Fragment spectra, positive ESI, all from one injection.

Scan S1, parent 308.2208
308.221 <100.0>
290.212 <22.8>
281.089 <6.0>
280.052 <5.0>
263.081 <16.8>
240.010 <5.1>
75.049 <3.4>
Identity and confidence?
Ion formula C18H30NO3+; adduct and structure open. A better scan would help confirm this. Observed at 238 s.

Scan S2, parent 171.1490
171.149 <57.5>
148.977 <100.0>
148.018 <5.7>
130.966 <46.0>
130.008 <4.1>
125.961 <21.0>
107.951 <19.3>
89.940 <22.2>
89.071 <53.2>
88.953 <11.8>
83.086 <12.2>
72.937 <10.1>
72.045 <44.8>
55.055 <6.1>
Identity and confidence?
Ion formula probably C9H19N2O+. Much of the strong signal is not assigned to this ion. Observed at 223 s.

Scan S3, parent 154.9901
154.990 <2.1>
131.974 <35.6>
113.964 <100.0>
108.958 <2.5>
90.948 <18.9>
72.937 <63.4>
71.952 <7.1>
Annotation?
Reads as inorganic or metal-containing ion. (p = 0.80). Observed at 220 s.

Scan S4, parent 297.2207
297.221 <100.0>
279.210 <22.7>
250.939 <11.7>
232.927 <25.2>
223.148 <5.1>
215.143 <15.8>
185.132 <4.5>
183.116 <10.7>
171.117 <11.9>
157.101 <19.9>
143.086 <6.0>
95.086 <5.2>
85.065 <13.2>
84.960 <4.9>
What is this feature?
Ion formula C21H29O+; adduct and structure open. A better scan would help confirm this. (p = 0.94). Observed at 242 s.
Peak assignments: 85.065 C5H9O+; 95.086 C7H11+; 143.086 C11H11+; 157.101 C12H13+; 171.117 C13H15+; 183.116 C14H15+; 185.132 C14H17+; 215.143 C15H19O+; 223.148 C17H19+; 279.210 C21H27+; 297.221 C21H29O+ precursor

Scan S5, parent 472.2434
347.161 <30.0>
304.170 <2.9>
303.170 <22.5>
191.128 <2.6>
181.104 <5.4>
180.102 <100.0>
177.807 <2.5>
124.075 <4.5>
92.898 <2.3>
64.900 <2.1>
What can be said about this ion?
Candidate ion formulas, none certain: C25H34N3O6+ (score 0.47, explains 79%). Observed at 225 s.

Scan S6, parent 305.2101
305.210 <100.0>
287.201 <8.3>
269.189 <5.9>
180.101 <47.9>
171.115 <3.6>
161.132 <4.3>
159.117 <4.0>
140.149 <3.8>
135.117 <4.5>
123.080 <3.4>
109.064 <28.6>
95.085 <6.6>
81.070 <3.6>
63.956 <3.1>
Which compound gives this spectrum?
Likely formula C19H28O3 ([M+H]+, ion C19H29O3+). A better scan would help confirm this. (p = 0.81). Observed at 234 s.
Peak assignments: 81.070 C6H9+; 95.085 C7H11+; 109.064 C7H9O+; 123.080 C8H11O+; 135.117 C10H15+; 159.117 C12H15+; 161.132 C12H17+; 269.189 C19H25O+; 287.201 C19H27O2+; 305.210 C19H29O3+ precursor
Candidates for C19H28O3 [M+H]+, with the chance of each: 14 alpha-hydroxytestosterone, CC12CCC(=O)C=C1CCC1C2CCC2(C)C(O)CCC12O 0.26; 16beta,17beta-Dihydroxy-16-methylestr-4-en-3-one, CC1(O)CC2C3CCC4=CC(=O)CCC4C3CCC2(C)C1O 0.07; something else 0.67

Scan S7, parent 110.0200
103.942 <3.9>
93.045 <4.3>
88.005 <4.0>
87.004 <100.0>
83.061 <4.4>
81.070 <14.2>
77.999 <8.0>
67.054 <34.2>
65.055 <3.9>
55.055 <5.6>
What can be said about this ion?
Probably not a sample metabolite as such: magnesium adduct ion, MgC2H4N3O+. A better scan would help confirm this. (p = 0.90). Observed at 226 s.

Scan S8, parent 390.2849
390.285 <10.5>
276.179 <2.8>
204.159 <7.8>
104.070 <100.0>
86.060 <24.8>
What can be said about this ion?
Candidate ion formulas, none certain: C20H40NO6+ (score 0.71, explains 78%). If C20H40NO6+: peaks explained: 204.159 C10H22NO3+, 104.070 C4H10NO2+, 86.060 C4H8NO+. Observed at 230 s.

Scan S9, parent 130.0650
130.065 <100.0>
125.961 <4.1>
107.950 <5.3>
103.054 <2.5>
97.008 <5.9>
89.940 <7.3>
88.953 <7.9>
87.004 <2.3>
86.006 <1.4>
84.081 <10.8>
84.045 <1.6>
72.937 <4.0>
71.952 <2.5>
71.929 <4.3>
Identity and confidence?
Ion formula C9H8N+; adduct and structure open. Another ion of the same compound would help confirm this. Observed at 223 s.

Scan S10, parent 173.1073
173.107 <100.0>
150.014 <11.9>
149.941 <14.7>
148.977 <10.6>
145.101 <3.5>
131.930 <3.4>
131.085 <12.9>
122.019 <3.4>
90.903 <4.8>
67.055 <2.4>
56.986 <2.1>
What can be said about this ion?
Ion formula C11H13N2+; adduct and structure open. A better scan would help confirm this. Observed at 239 s.

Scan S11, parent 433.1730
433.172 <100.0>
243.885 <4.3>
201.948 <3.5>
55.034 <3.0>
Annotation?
Ion formula probably C23H26N2NaO5+. A better scan would help confirm this. Observed at 222 s.

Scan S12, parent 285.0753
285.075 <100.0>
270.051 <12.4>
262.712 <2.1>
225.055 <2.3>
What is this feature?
Likely formula C16H12O5 ([M+H]+, ion C16H13O5+). (p = 0.78). Observed at 225 s.
Peak assignments: 225.055 C14H9O3+; 270.051 C15H10O5+•; 285.075 C16H13O5+ precursor
Candidates for C16H12O5 [M+H]+, with the chance of each: biochanin A, COc1ccc(-c2coc3cc(O)cc(O)c3c2=O)cc1 0.30; Acacetin, COc1ccc(-c2cc(=O)c3c(O)cc(O)cc3o2)cc1 0.05; Genkwanin, COc1cc(O)c2c(=O)cc(-c3ccc(O)cc3)oc2c1 0.03; something else 0.62

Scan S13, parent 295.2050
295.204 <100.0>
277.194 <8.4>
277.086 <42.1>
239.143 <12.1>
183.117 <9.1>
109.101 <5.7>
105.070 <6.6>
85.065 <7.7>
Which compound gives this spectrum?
Ion formula probably C21H27O+. (p = 0.82). Observed at 217 s.
Peak assignments: 85.065 C5H9O+; 105.070 C8H9+; 109.101 C8H13+; 183.117 C14H15+; 239.143 C17H19O+; 277.194 C21H25+; 295.204 C21H27O+ precursor
Candidates, with the chance of each: dydrogesterone, CC(=O)C1CCC2C3C=CC4=CC(=O)CCC4(C)C3CCC12C as [M+H-H2O]+ 0.30; OC12CCCC34CC56C=C7CCCC(=CC5(CCC6)C13)C2C74 as [M+H]+ 0.03; something else 0.67

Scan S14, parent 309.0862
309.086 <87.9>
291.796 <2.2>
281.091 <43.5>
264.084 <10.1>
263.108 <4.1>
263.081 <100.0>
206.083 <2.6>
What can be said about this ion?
[M+H]+ of C17H12N2O4, probably Flazin, O=C(O)c1cc2c([nH]c3ccccc32)c(-c2ccc(CO)o2)n1. (p = 0.74). Observed at 228 s.
Peak assignments: 263.081 C16H11N2O2+; 281.091 C16H13N2O3+; 309.086 C17H13N2O4+ precursor
Candidates for C17H12N2O4 [M+H]+, with the chance of each: Flazin, O=C(O)c1cc2c([nH]c3ccccc32)c(-c2ccc(CO)o2)n1 0.74; something else 0.26

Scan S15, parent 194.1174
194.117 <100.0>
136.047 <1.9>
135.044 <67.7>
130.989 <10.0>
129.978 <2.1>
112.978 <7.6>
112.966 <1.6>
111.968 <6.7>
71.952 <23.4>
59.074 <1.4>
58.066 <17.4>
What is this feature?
Likely formula C11H16NO2 ([M]+, ion C11H16NO2+). (p = 0.81). Observed at 228 s.
Peak assignments: 58.066 C3H8N+; 135.044 C8H7O2+; 194.117 C11H16NO2+ precursor
Candidates for C11H16NO2 [M]+, with the chance of each: (4-carboxyphenyl)methyl-trimethylazanium, C[N+](C)(C)Cc1ccc(C(=O)O)cc1 0.48; (3-carboxyphenyl)methyl-trimethylazanium, C[N+](C)(C)Cc1cccc(C(=O)O)c1 0.03; something else 0.49

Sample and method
Sample origin: Rattus
Acquired on: Q Exactive
Preparation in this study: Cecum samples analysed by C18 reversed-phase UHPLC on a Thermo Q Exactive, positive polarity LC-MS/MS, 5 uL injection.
Material: cecum
Method: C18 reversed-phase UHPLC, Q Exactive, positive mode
Dataset: SEED - Rat Cecum
MassIVE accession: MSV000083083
